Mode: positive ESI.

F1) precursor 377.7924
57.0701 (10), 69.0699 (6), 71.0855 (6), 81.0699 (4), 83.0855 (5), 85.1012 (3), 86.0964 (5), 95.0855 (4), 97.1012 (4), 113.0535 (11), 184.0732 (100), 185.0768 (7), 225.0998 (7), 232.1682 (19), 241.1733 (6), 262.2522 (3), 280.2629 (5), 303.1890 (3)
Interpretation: Low-mass fragments fit 83.0855 C6H11+, 71.0855 C5H11+, 69.0699 C5H9+, 57.0701 C4H9+. Formula: undetermined. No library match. Elutes at 14.0 min.

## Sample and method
Organism or sample type: Homo sapiens
Sample: material: vaginal fluid; method: LC-MS/MS positive, data-dependent MS2 setting IE1
Dataset: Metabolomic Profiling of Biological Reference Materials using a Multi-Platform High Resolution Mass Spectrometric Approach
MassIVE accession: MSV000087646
